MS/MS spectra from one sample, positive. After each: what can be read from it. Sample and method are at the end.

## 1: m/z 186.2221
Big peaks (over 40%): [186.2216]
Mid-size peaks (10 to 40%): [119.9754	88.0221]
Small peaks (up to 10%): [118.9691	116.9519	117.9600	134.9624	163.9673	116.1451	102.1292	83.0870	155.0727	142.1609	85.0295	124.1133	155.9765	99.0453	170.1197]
Best ion formula, uncertain: C12H28N+. This scan alone may not settle the call. RT 7.9 min.

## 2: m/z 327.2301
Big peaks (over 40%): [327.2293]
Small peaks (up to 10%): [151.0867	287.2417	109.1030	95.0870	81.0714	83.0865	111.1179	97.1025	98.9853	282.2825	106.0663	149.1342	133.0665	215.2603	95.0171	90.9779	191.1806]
Best ion formula, uncertain: C20H32NaO2+. This scan alone may not settle the call. RT 7.9 min.

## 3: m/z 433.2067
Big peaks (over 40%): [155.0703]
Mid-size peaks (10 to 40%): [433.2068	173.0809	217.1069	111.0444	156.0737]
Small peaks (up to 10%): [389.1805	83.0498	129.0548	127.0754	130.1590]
Main product ions: 389.1805 C18H29O9+, 217.1069 C10H17O5+, 173.0809 C8H13O4+, 155.0703 C8H11O3+, 111.0444 C6H7O2+, 83.0498 C5H7O+. [M+H]+ of C20H32O10; best candidate, uncertain: 1,4,7,14,17,20-hexaoxacyclohexacosane-8,13,21,26-tetrone, O=C1CCCCC(=O)OCCOCCOC(=O)CCCCC(=O)OCCOCCO1. Class: Carboxylic acids and derivatives. Estimated probability 0.67. RT 7.9 min.
Chance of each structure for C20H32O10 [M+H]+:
1,4,7,14,17,20-hexaoxacyclohexacosane-8,13,21,26-tetrone, O=C1CCCCC(=O)OCCOCCOC(=O)CCCCC(=O)OCCOCCO1 (67%)
not listed (33%)

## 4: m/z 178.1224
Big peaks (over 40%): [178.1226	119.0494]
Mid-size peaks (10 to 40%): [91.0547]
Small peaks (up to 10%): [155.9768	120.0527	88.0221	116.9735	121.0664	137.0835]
Composition C11H16NO+; not identified further. This scan alone may not settle the call. Estimated probability 0.95. RT 7.9 min.

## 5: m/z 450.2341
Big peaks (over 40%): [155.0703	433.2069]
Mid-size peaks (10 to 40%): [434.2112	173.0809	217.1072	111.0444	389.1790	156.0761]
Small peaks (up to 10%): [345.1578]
Assigned ions: 433.2069 C20H33O10+, 345.1578 C16H25O8+, 217.1072 C10H17O5+, 173.0809 C8H13O4+, 155.0703 C8H11O3+, 111.0444 C6H7O2+. Likely 1,4,7,14,17,20-hexaoxacyclohexacosane-8,13,21,26-tetrone, O=C1CCCCC(=O)OCCOCCOC(=O)CCCCC(=O)OCCOCCO1 (C20H32O10, [M+NH4]+). Estimated probability 0.74. RT 7.9 min.
Chance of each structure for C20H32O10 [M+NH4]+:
1,4,7,14,17,20-hexaoxacyclohexacosane-8,13,21,26-tetrone, O=C1CCCCC(=O)OCCOCCOC(=O)CCCCC(=O)OCCOCCO1 (74%)
not listed (26%)

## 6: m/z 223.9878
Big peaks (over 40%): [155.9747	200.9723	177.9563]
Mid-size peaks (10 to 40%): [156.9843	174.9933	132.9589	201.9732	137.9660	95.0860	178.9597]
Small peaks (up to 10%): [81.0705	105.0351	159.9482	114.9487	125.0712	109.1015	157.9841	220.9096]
Reads as inorganic or metal-containing ion. Estimated probability 0.80. RT 7.9 min.

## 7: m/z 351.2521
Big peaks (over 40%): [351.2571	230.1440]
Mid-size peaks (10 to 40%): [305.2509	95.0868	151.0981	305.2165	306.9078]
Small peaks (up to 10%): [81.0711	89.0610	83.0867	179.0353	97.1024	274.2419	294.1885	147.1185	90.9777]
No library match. No formula scored well. Fragments with one fitting formula: 95.0868 C7H11+, 89.0610 C4H9O2+, 81.0711 C6H9+. RT 7.9 min.

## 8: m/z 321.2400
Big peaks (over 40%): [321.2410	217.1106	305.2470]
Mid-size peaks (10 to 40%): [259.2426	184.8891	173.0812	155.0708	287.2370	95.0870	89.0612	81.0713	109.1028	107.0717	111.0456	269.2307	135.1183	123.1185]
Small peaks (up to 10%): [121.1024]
Best ion formula, uncertain: C18H34NaO3+. This scan alone may not settle the call. RT 7.9 min.

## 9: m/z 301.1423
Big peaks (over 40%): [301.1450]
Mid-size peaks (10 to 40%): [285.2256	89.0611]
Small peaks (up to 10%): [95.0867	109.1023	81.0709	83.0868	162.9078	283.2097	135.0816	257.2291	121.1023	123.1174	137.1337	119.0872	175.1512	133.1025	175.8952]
Best ion formula, uncertain: C18H21O4+. This scan alone may not settle the call. Estimated probability 0.67. RT 7.9 min.

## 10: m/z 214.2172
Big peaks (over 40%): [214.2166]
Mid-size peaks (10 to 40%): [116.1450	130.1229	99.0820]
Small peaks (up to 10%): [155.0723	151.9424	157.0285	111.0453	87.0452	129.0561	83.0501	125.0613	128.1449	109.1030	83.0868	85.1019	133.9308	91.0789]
C13H28NO+; most likely C13H27NO as [M+H]+. No structure assigned. This scan alone may not settle the call. Estimated probability 0.90. RT 7.9 min.

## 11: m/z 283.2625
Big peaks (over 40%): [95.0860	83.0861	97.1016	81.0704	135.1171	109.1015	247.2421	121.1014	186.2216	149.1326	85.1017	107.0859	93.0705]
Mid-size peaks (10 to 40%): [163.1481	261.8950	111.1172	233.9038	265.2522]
Composition C18H35O2+; not identified further. This scan alone may not settle the call. Estimated probability 0.96. RT 7.9 min.

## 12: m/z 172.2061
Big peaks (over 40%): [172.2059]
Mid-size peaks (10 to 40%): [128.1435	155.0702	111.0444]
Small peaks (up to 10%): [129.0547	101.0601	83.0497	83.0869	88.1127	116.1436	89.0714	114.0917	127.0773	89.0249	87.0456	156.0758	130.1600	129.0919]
Best ion formula, uncertain: C11H26N+. The call may need more than this one scan. RT 7.9 min.

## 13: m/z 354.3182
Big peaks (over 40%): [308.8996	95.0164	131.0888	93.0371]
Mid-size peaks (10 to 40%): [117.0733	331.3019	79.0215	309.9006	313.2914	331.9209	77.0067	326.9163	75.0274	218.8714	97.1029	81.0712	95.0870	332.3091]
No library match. No formula scored well. Fragments with one fitting formula: 95.0870 C7H11+, 81.0712 C6H9+. RT 8.0 min.

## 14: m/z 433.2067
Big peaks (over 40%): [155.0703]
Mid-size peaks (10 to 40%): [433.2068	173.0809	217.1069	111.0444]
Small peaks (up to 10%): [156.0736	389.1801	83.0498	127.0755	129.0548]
Assigned ions: 217.1069 C10H17O5+, 173.0809 C8H13O4+, 155.0703 C8H11O3+. [M+H]+ of C20H32O10; best candidate, uncertain: 1,4,7,14,17,20-hexaoxacyclohexacosane-8,13,21,26-tetrone, O=C1CCCCC(=O)OCCOCCOC(=O)CCCCC(=O)OCCOCCO1. Class: Carboxylic acids and derivatives. Estimated probability 0.67. RT 8.0 min.
Chance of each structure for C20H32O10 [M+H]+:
1,4,7,14,17,20-hexaoxacyclohexacosane-8,13,21,26-tetrone, O=C1CCCCC(=O)OCCOCCOC(=O)CCCCC(=O)OCCOCCO1 (67%)
not listed (33%)

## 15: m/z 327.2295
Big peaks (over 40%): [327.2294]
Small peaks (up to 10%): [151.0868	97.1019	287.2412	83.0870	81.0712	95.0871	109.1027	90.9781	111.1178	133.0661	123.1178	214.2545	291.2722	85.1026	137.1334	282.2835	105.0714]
Composition C20H32NaO2+; not identified further. Another ion of the same compound would help confirm this. Estimated probability 0.95. RT 8.0 min.

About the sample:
Organism or sample type: Homo sapiens
Instrument: Q Exactive
Preparation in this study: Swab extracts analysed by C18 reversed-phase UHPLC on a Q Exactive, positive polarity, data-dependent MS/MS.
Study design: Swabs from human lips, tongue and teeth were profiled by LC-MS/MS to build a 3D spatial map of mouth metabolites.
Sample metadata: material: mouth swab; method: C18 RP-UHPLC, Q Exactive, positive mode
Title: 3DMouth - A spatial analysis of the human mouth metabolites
Tags: Human, Swab, Mouth, Teeth
